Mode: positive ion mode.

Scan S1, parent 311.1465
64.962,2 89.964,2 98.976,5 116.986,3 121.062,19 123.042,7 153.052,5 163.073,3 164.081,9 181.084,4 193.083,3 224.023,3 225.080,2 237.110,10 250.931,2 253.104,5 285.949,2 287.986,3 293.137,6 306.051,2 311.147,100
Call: Best ion formula, uncertain: C14H24NaO6+. (p = 0.80).

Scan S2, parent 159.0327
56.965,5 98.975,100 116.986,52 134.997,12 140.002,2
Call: Likely inorganic or metal-containing ion. (p = 0.80).

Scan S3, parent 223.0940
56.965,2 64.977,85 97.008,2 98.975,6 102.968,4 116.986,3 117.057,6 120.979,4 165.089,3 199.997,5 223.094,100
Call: Best ion formula, uncertain: C10H16NaO4+. The call may need more than this one scan.

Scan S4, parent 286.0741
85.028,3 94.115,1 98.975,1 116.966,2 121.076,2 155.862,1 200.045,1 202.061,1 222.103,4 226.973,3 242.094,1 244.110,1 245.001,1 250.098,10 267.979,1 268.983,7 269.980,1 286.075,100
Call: Likely formula C15H12ClN3O ([M+H]+, ion C15H13ClN3O+).

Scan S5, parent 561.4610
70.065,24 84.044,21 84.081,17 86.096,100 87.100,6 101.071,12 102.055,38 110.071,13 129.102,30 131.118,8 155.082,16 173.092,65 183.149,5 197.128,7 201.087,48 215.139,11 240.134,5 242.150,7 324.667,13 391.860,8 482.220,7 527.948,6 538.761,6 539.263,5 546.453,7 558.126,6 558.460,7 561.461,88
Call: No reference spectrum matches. Candidate ion formulas, none certain: C34H61N2O4+, score 0.21. By mass alone: 173.092 C7H13N2O3+, 155.082 C7H11N2O2+, 129.102 C6H13N2O+, 102.055 C4H8NO2+, 86.096 C5H12N+, 84.081 C5H10N+, 84.044 C4H6NO+, 70.065 C4H8N+.

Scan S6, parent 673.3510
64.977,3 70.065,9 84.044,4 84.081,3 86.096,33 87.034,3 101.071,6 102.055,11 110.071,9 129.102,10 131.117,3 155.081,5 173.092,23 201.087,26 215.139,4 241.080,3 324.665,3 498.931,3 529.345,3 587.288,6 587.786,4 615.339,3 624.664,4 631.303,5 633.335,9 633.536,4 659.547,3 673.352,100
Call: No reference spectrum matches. No confident formula. By mass alone: 173.092 C7H13N2O3+, 155.081 C7H11N2O2+, 129.102 C6H13N2O+, 110.071 C5H8N3+, 102.055 C4H8NO2+, 101.071 C4H9N2O+, 86.096 C5H12N+, 70.065 C4H8N+.

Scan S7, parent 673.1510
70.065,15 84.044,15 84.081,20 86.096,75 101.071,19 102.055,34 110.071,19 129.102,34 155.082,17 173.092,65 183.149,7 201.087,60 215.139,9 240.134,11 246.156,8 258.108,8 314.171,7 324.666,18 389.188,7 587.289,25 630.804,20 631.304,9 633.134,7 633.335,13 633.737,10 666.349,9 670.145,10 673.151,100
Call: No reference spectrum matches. No confident formula. By mass alone: 173.092 C7H13N2O3+, 155.082 C7H11N2O2+, 129.102 C6H13N2O+, 110.071 C5H8N3+, 102.055 C4H8NO2+, 101.071 C4H9N2O+, 86.096 C5H12N+, 84.081 C5H10N+.

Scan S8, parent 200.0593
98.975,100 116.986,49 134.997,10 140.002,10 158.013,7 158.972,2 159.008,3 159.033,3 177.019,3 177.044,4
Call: Likely calcium adduct ion: CaC7H14NO3+. (p = 0.80).

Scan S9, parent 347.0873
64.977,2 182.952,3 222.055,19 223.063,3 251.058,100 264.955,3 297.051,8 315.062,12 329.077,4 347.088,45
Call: Tentatively COC(=O)c1c(C)nc(CO)c(C(=O)O)c1-c1ccccc1[N+](=O)[O-] or a related isomer (C16H14N2O7, [M+H]+). (p = 0.52).
Structure candidates for C16H14N2O7 [M+H]+, most likely first: COC(=O)c1c(C)nc(CO)c(C(=O)O)c1-c1ccccc1[N+](=O)[O-]: 0.35; COC(=O)c1c(C)nc(CO)c(C(=O)O)c1-c1cccc([N+](=O)[O-])c1 (in silico): 0.04; other: 0.61

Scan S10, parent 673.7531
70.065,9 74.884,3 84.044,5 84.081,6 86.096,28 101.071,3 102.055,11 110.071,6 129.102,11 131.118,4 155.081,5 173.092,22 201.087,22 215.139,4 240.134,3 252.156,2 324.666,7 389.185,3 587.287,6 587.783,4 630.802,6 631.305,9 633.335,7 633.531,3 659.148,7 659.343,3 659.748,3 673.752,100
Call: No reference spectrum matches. No confident formula. By mass alone: 173.092 C7H13N2O3+, 155.081 C7H11N2O2+, 129.102 C6H13N2O+, 110.071 C5H8N3+, 102.055 C4H8NO2+, 86.096 C5H12N+, 84.081 C5H10N+, 70.065 C4H8N+.

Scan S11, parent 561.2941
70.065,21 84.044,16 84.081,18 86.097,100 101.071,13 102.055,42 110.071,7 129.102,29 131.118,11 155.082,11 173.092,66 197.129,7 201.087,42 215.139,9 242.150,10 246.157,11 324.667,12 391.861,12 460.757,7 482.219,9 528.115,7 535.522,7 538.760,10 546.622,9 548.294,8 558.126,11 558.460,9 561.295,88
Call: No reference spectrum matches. No confident formula. By mass alone: 173.092 C7H13N2O3+, 129.102 C6H13N2O+, 102.055 C4H8NO2+, 101.071 C4H9N2O+, 86.097 C5H12N+, 84.081 C5H10N+, 84.044 C4H6NO+, 70.065 C4H8N+.

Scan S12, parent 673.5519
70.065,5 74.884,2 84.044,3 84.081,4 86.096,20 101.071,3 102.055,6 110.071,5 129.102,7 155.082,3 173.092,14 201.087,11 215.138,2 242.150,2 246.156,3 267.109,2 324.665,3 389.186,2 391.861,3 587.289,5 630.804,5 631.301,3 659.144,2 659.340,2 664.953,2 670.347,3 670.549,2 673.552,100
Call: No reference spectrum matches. No confident formula. By mass alone: 173.092 C7H13N2O3+, 129.102 C6H13N2O+, 110.071 C5H8N3+, 102.055 C4H8NO2+, 101.071 C4H9N2O+, 86.096 C5H12N+, 84.081 C5H10N+, 70.065 C4H8N+.

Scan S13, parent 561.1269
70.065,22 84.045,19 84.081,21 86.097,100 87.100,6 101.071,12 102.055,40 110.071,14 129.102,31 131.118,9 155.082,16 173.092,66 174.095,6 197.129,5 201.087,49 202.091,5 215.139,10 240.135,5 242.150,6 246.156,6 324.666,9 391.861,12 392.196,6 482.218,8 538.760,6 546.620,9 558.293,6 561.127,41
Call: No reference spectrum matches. No confident formula. By mass alone: 173.092 C7H13N2O3+, 155.082 C7H11N2O2+, 129.102 C6H13N2O+, 102.055 C4H8NO2+, 86.097 C5H12N+, 84.081 C5H10N+, 84.045 C4H6NO+, 70.065 C4H8N+.

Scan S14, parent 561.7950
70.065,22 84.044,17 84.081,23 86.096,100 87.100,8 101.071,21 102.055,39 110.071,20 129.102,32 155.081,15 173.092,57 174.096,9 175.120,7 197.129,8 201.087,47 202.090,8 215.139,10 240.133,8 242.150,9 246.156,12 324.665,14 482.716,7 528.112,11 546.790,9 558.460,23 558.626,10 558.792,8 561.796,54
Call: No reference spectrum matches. No confident formula. By mass alone: 173.092 C7H13N2O3+, 129.102 C6H13N2O+, 110.071 C5H8N3+, 102.055 C4H8NO2+, 101.071 C4H9N2O+, 86.096 C5H12N+, 84.081 C5H10N+, 70.065 C4H8N+.

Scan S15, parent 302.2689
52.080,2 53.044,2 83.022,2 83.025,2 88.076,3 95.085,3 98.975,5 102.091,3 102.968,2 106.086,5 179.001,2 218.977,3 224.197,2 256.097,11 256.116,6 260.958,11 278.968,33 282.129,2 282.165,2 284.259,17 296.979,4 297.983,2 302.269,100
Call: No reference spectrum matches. No confident formula. Mass differences fit H2O to 284.259. By mass alone: 106.086 C4H12NO2+, 102.091 C5H12NO+, 95.085 C7H11+, 88.076 C4H10NO+.

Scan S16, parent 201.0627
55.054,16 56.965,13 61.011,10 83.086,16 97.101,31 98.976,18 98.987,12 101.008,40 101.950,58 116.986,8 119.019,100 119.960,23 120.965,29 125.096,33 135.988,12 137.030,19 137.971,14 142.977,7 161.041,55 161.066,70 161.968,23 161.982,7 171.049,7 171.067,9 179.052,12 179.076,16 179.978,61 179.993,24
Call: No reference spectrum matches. No confident formula. By mass alone: 55.054 C4H7+.

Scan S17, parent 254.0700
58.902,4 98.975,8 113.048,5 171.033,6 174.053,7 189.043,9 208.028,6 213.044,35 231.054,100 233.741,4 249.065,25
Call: Likely metal adduct ion. (p = 0.73).

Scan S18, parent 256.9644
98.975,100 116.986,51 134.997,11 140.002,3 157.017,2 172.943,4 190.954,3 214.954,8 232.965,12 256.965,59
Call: Likely inorganic or metal-containing ion. (p = 0.80).

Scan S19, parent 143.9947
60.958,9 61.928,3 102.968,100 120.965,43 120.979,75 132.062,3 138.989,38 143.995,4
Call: Likely inorganic or metal-containing ion. (p = 0.80).
